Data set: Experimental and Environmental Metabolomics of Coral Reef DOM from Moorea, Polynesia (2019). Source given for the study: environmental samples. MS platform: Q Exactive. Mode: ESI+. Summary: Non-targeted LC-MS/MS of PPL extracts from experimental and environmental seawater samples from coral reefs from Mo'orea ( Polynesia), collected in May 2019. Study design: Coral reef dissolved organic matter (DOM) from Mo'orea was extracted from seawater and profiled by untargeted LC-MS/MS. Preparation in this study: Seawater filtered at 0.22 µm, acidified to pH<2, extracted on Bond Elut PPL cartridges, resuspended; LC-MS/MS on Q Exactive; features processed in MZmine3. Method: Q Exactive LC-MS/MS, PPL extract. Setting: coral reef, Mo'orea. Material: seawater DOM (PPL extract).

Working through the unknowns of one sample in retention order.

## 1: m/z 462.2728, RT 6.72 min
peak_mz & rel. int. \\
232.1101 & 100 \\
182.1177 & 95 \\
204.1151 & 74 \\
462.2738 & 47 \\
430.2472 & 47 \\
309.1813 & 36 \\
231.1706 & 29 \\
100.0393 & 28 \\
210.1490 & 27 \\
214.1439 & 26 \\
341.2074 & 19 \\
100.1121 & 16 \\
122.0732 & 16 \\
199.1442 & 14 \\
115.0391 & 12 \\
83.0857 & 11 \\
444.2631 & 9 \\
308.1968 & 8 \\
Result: Losses from the precursor: CH4O to 430.2472. Small ions: 115.0391 C5H7O3+, 100.1121 C6H14N+, 100.0393 C4H6NO2+, 83.0857 C6H11+. Formula candidates: C26H37N3NaO3+ (95% of fragment height). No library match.

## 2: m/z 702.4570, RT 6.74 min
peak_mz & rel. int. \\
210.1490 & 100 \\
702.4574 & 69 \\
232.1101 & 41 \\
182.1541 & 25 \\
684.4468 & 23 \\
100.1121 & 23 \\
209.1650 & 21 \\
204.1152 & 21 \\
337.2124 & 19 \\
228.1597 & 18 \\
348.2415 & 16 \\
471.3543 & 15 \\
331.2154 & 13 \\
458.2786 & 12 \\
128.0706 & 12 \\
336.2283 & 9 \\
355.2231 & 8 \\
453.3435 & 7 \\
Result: Losses from the precursor: H2O to 684.4468. Small ions: 128.0706 C6H10NO2+, 100.1121 C6H14N+. Formula: undetermined. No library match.

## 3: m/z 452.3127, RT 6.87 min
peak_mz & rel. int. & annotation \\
196.1334 & 100 & C11H18NO2+ \\
323.1970 & 91 & C17H27N2O4+ (C7H15NO lost) \\
98.0965 & 58 & C6H12N+ \\
114.0551 & 55 & C5H8NO2+ \\
417.1905 & 27 &  \\
435.2045 & 18 &  \\
371.1858 & 15 &  \\
399.1755 & 14 &  \\
210.1493 & 12 & C12H20NO2+ \\
389.1982 & 12 &  \\
208.1334 & 11 & C12H18NO2+ \\
81.0702 & 11 & C6H9+ \\
86.0603 & 10 & C4H8NO+ \\
126.0550 & 10 & C6H8NO2+ \\
353.1747 & 9 &  \\
213.1604 & 8 & C11H21N2O2+ \\
399.2184 & 8 &  \\
325.1797 & 7 &  \\
Result: Ion formula probably C24H42N3O5+. This scan alone may not settle the call.

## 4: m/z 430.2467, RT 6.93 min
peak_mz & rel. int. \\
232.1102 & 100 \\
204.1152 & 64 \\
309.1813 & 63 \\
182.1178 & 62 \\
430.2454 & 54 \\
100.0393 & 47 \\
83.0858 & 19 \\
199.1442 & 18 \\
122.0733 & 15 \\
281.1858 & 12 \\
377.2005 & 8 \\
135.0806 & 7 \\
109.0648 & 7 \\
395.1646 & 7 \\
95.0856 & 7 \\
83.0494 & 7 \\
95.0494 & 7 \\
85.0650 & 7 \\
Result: Small ions: 135.0806 C9H11O+, 109.0648 C7H9O+, 100.0393 C4H6NO2+, 95.0856 C7H11+, 95.0494 C6H7O+, 85.0650 C5H9O+, 83.0858 C6H11+, 83.0494 C5H7O+. Formula: undetermined. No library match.

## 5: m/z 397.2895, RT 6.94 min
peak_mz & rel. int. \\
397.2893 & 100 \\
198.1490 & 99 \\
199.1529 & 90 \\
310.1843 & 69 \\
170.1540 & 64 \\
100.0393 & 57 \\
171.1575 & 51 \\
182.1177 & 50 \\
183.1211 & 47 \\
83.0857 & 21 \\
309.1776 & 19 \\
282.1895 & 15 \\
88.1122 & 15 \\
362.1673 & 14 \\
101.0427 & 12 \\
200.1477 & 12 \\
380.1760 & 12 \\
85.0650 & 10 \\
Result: Small ions: 170.1540 C10H20NO+, 100.0393 C4H6NO2+, 88.1122 C5H14N+, 85.0650 C5H9O+, 83.0857 C6H11+. Formula: undetermined. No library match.

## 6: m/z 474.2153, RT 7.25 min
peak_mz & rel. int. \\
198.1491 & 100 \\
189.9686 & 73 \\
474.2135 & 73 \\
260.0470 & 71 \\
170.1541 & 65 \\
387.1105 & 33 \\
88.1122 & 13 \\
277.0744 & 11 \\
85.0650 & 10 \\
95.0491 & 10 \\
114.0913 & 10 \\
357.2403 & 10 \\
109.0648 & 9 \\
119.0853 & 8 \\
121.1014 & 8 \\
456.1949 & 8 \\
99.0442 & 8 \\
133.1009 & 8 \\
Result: Small ions: 170.1541 C10H20NO+, 133.1009 C10H13+, 121.1014 C9H13+, 119.0853 C9H11+, 114.0913 C6H12NO+, 109.0648 C7H9O+, 99.0442 C5H7O2+, 95.0491 C6H7O+, 88.1122 C5H14N+, 85.0650 C5H9O+. Formula: undetermined. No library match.

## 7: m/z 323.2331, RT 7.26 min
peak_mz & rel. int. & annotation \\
98.0965 & 100 & C6H12N+ \\
194.1177 & 43 & C11H16NO2+ (C7H15NO lost) \\
240.1596 & 42 & C13H22NO3+ (C5H9N lost) \\
208.1334 & 37 & C12H18NO2+ (C6H13NO lost) \\
166.1228 & 19 & C10H16NO+ (C8H15NO2 lost) \\
81.0701 & 15 & C6H9+ \\
84.0809 & 14 & C5H10N+ \\
212.1646 & 12 & C12H22NO2+ (C6H9NO lost) \\
222.1490 & 10 & C13H20NO2+ (C5H11NO lost) \\
180.1383 & 8 & C11H18NO+ (C7H13NO2 lost) \\
113.0962 & 5 & C7H13O+ \\
305.1748 & 4 &  \\
83.0493 & 3 &  \\
111.0442 & 3 &  \\
287.1641 & 3 &  \\
110.0602 & 3 &  \\
191.1069 & 2 &  \\
190.1224 & 2 &  \\
Result: Ion formula probably C18H31N2O3+. This ion alone may not settle the call.

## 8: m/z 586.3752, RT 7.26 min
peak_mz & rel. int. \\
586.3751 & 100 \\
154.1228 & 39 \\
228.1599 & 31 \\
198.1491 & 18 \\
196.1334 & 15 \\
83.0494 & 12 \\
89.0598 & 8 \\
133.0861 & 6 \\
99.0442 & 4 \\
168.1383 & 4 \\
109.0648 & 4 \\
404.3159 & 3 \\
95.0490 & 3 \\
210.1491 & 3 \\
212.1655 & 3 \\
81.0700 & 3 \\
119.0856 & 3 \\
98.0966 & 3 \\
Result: Small ions: 168.1383 C10H18NO+, 154.1228 C9H16NO+, 133.0861 C6H13O3+, 119.0856 C9H11+, 109.0648 C7H9O+, 99.0442 C5H7O2+, 98.0966 C6H12N+, 95.0490 C6H7O+, 89.0598 C4H9O2+, 83.0494 C5H7O+, 81.0700 C6H9+. Possible markers: 89.0598 (polyethylene glycol unit). Formula candidates: C34H52NO7+ (97% of fragment height). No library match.

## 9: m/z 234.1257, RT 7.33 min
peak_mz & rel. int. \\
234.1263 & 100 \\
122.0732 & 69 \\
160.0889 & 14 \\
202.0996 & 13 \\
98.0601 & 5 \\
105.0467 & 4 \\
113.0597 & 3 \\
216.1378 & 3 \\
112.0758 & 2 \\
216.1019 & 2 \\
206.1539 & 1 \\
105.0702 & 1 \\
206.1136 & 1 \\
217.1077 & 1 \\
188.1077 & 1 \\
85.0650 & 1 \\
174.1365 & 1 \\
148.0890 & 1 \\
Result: Losses from the precursor: CH4O to 202.0996. Small ions: 98.0601 C5H8NO+. Formula: undetermined. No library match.

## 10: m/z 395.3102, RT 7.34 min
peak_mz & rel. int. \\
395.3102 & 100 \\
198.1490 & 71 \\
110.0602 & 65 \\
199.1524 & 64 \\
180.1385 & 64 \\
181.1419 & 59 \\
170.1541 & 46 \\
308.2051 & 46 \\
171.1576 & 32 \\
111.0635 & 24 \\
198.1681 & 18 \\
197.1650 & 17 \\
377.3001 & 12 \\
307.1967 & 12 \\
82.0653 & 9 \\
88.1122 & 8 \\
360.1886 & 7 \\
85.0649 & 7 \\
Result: Ion formula probably C22H40N3O3+. The selected precursor is its M+1 isotope peak.

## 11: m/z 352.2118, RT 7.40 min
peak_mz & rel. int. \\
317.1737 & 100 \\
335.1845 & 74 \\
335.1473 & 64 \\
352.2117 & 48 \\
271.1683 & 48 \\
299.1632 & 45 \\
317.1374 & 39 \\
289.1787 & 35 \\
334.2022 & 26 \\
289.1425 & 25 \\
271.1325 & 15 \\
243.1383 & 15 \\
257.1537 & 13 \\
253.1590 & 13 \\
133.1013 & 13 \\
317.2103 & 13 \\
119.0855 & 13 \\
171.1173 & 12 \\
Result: Composition C19H30NO5+; not identified further.

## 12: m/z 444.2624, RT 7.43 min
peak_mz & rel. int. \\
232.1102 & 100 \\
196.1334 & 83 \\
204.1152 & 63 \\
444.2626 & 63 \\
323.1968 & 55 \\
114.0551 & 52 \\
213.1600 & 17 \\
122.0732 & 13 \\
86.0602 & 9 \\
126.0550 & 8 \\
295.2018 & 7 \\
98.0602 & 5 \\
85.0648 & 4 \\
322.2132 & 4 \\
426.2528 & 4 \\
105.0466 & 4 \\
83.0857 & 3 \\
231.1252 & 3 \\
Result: Small ions: 126.0550 C6H8NO2+, 114.0551 C5H8NO2+, 86.0602 C4H8NO+. Formula candidates: C22H39ClN3O4+ (98% of fragment height). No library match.

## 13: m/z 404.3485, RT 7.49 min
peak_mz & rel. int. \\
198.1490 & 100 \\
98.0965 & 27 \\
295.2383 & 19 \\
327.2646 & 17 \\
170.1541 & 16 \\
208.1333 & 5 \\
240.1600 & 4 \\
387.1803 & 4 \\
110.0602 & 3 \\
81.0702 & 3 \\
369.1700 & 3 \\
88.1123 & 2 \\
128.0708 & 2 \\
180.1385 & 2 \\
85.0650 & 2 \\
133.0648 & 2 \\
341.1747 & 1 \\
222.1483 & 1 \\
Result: Small ions: 170.1541 C10H20NO+, 98.0965 C6H12N+. Formula candidates: C21H46N3O4+ (76% of fragment height). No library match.

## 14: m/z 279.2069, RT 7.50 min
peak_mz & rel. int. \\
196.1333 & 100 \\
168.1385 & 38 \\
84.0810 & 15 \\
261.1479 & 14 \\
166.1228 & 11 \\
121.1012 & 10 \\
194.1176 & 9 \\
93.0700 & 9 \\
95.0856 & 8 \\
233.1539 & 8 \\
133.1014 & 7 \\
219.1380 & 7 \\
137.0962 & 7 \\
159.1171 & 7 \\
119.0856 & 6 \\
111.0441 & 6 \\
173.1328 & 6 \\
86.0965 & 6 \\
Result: Formula candidates: C16H27N2O2+ (94% of fragment height). The first would be C16H26N2O2 as [M+H]+. Under C16H27N2O2+: main product ions: 233.1539 C15H21O2+, 219.1380 C14H19O2+, 196.1333 C11H18NO2+, 194.1176 C11H16NO2+, 173.1328 C13H17+, 168.1385 C10H18NO+, 166.1228 C10H16NO+, 159.1171 C12H15+, 137.0962 C9H13O+, 133.1014 C10H13+, 121.1012 C9H13+, 119.0856 C9H11+, 111.0441 C6H7O2+, 95.0856 C7H11+, 93.0700 C7H9+, 86.0965 C5H12N+, 84.0810 C5H10N+. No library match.

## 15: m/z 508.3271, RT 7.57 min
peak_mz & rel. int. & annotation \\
223.1328 & 100 & C13H19O3+ \\
286.1803 & 68 & C18H24NO2+ \\
119.0856 & 53 & C9H11+ \\
472.3074 & 37 & C28H42NO5+ (2 H2O lost) \\
99.0442 & 36 & C5H7O2+ \\
107.0855 & 33 & C8H11+ \\
473.2118 & 32 &  \\
93.0699 & 24 & C7H9+ \\
89.0597 & 21 &  \\
227.1441 & 21 & C16H19O+ \\
95.0856 & 20 & C7H11+ \\
95.0491 & 20 & C6H7O+ \\
135.0805 & 20 & C9H11O+ \\
147.1169 & 19 & C11H15+ \\
121.1010 & 17 & C9H13+ \\
121.0648 & 17 & C8H9O+ \\
173.1324 & 16 & C13H17+ \\
81.0701 & 15 & C6H9+ \\
Result: C28H46NO7+; most likely C28H45NO7 as [M+H]+. No structure assigned.

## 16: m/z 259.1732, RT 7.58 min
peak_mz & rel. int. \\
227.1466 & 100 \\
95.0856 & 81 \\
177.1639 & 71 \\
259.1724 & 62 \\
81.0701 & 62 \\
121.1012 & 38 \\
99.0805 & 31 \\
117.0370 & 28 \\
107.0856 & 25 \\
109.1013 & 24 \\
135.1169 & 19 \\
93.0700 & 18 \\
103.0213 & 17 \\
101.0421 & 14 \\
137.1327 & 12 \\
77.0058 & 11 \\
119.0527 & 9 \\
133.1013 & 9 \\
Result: Ion formula probably C13H24NO4+. The selected precursor is its M+1 isotope peak.

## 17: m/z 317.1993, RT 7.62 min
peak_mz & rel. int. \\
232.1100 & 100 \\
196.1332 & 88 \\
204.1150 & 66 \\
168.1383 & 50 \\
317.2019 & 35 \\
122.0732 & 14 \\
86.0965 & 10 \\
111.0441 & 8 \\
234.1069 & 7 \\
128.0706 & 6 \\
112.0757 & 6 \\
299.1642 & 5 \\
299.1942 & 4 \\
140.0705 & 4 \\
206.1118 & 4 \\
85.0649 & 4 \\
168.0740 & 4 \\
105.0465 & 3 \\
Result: Small ions: 168.1383 C10H18NO+, 128.0706 C6H10NO2+, 112.0757 C6H10NO+, 111.0441 C6H7O2+, 86.0965 C5H12N+. Formula: undetermined. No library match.

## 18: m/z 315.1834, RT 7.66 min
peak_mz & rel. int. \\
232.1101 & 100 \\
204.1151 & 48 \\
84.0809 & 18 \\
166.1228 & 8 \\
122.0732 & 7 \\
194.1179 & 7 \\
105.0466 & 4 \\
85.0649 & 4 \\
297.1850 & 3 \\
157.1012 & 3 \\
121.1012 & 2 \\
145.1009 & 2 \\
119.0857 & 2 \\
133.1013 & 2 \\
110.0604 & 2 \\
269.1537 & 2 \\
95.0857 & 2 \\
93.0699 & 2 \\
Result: Small ions: 166.1228 C10H16NO+, 84.0809 C5H10N+. Possible markers: 84.0809 (lysine or pipecolate immonium). Formula: undetermined. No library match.

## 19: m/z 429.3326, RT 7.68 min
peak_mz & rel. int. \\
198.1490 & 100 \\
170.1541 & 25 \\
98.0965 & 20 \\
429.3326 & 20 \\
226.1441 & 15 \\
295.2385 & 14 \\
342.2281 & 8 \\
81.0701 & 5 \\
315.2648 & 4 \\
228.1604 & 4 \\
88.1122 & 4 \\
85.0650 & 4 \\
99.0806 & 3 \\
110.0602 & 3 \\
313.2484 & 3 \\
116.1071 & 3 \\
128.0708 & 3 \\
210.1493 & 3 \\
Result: Formula candidates: C23H45N2O5+ (96% of fragment height). The first would be C23H44N2O5 as [M+H]+. Under C23H45N2O5+: fragment formulas: 342.2281 C18H32NO5+, 315.2648 C17H35N2O3+, 295.2385 C17H31N2O2+, 228.1604 C12H22NO3+, 226.1441 C12H20NO3+, 198.1490 C11H20NO2+, 170.1541 C10H20NO+, 98.0965 C6H12N+, 81.0701 C6H9+. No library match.

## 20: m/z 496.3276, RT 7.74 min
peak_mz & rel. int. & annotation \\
96.0809 & 100 & C6H10N+ \\
187.1120 & 46 & C13H15O+ \\
246.1493 & 43 & C15H20NO2+ \\
138.0915 & 30 & C8H12NO+ \\
460.3072 & 23 & C27H42NO5+ (2 H2O lost) \\
210.1494 & 18 & C12H20NO2+ \\
159.1172 & 18 & C12H15+ \\
107.0858 & 15 & C8H11+ \\
145.1014 & 14 & C11H13+ \\
251.1643 & 14 & C15H23O3+ \\
121.1013 & 14 & C9H13+ \\
135.0806 & 13 & C9H11O+ \\
109.1013 & 13 & C8H13+ \\
133.1014 & 12 & C10H13+ \\
93.0700 & 12 & C7H9+ \\
168.1388 & 12 & C10H18NO+ \\
121.0650 & 12 & C8H9O+ \\
152.1072 & 10 & C9H14NO+ \\
Result: Ion formula probably C27H46NO7+.

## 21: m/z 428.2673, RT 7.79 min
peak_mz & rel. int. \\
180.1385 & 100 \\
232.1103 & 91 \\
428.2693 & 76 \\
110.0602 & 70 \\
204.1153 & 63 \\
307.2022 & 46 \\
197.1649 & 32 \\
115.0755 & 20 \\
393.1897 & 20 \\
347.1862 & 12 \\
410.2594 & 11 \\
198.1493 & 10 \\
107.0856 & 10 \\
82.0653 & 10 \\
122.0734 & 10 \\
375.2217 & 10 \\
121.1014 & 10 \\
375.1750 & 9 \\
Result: Small ions: 121.1014 C9H13+, 115.0755 C6H11O2+, 110.0602 C6H8NO+, 107.0856 C8H11+, 82.0653 C5H8N+. Formula candidates: C22H39ClN3O3+ (82% of fragment height). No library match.

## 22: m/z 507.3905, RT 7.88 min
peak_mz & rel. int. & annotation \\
424.3175 & 100 & C23H42N3O4+ (C5H9N lost) \\
210.1491 & 79 & C12H20NO2+ \\
198.1490 & 74 & C11H20NO2+ \\
297.2540 & 26 & C17H33N2O2+ \\
170.1541 & 25 & C10H20NO+ \\
337.2126 & 19 & C18H29N2O4+ (C10H22N2 lost) \\
209.1652 & 17 & C12H21N2O+ \\
182.1541 & 16 & C11H20NO+ \\
228.1599 & 13 & C12H22NO3+ \\
100.1122 & 10 & C6H14N+ \\
336.2290 & 9 & C18H30N3O3+ (C10H21NO lost) \\
128.0707 & 8 & C6H10NO2+ \\
88.1123 & 7 & C5H14N+ \\
84.0809 & 7 & C5H10N+ \\
197.1651 & 6 & C11H21N2O+ \\
227.1757 & 5 & C12H23N2O2+ \\
111.0442 & 5 & C6H7O2+ \\
507.3958 & 4 & C28H51N4O4+ precursor \\
Result: Ion formula probably C28H51N4O4+.

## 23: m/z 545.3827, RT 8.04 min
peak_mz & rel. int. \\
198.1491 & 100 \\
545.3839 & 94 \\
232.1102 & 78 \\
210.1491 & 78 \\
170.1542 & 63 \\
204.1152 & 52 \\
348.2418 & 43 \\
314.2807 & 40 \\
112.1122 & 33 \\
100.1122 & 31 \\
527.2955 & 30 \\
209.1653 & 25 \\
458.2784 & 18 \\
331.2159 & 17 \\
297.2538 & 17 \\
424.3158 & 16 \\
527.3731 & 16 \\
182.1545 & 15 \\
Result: Losses from the precursor: H2O to 527.3731. Small ions: 170.1542 C10H20NO+, 112.1122 C7H14N+, 100.1122 C6H14N+. Formula: undetermined. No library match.

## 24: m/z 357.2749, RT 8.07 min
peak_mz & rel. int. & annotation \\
84.0809 & 100 & C5H10N+ \\
211.1443 & 46 & C11H19N2O2+ (C8H18O2 lost) \\
234.1071 & 36 &  \\
206.1121 & 26 &  \\
194.1177 & 24 & C11H16NO2+ (C8H21NO2 lost) \\
91.0575 & 14 &  \\
212.1283 & 12 & C11H18NO3+ (C8H19NO lost) \\
128.0707 & 9 & C6H10NO2+ \\
124.0703 & 6 &  \\
184.1336 & 6 & C10H18NO2+ (C9H19NO2 lost) \\
111.1170 & 5 & C8H15+ \\
226.1440 & 4 & C12H20NO3+ (C7H17NO lost) \\
85.0649 & 4 &  \\
357.2750 & 4 & C19H37N2O4+ precursor \\
342.9973 & 3 &  \\
230.1394 & 3 &  \\
100.0758 & 3 &  \\
166.1228 & 3 &  \\
Result: Ion formula probably C19H37N2O4+.

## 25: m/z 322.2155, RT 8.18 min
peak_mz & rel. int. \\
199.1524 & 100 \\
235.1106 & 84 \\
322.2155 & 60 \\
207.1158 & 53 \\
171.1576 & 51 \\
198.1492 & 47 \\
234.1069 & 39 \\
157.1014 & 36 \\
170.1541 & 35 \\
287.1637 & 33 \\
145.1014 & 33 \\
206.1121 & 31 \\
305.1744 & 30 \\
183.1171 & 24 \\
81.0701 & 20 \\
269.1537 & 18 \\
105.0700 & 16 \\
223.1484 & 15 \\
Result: Small ions: 170.1541 C10H20NO+, 157.1014 C12H13+, 145.1014 C11H13+, 105.0700 C8H9+, 81.0701 C6H9+. Formula: undetermined. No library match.
